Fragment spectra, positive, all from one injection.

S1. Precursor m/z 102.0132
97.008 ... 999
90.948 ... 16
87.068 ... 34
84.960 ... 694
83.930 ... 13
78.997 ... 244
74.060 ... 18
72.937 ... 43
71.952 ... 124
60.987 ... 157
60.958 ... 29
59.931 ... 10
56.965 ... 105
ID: Reads as inorganic or metal-containing ion. Confidence 0.80. RT = 1.3 min

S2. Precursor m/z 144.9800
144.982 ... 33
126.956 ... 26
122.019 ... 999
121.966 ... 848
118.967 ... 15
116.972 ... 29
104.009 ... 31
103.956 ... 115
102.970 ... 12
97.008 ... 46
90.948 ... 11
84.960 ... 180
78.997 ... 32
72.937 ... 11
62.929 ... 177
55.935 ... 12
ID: Reads as inorganic or metal-containing ion. Confidence 0.80. RT = 1.4 min

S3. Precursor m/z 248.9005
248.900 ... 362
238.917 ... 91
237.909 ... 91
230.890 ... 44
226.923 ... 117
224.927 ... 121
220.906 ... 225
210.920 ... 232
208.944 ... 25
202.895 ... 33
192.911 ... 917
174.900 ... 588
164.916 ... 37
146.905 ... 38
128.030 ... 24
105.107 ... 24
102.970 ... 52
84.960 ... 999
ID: Reads as inorganic or metal-containing ion. Confidence 0.80. RT = 1.5 min

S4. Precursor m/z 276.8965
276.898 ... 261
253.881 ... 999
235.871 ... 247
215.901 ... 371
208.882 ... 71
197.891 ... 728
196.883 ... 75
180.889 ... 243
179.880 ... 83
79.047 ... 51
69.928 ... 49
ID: Reads as inorganic or metal-containing ion. Confidence 0.80. RT = 1.6 min

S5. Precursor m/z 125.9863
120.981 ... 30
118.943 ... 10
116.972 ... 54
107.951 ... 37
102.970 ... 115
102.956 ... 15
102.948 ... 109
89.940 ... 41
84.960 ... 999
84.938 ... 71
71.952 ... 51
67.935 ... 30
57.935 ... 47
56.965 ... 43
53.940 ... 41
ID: Reads as inorganic or metal-containing ion. Confidence 0.80. RT = 1.6 min

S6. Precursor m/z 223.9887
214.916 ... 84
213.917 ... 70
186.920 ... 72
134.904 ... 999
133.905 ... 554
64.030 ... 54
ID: Reads as inorganic or metal-containing ion. Confidence 0.80. RT = 1.6 min

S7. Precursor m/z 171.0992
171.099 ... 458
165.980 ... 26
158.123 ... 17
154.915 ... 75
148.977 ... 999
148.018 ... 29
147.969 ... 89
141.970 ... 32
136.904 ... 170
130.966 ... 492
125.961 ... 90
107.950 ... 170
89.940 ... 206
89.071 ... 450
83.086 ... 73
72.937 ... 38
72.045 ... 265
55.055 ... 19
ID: No annotation. RT = 1.7 min

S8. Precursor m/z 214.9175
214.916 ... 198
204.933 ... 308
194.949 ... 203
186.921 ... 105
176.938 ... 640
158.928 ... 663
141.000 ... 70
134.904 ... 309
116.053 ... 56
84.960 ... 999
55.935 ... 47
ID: Reads as inorganic or metal-containing ion. Confidence 0.80. RT = 1.7 min

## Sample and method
Organism: Mus musculus
Acquired on: Q Exactive
Preparation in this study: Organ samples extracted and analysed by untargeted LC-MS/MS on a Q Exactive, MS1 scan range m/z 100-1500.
Run details: sex: female
Data set: ABX 3D Mouse Plates 22-28
Tags: 3DMouse
Accession: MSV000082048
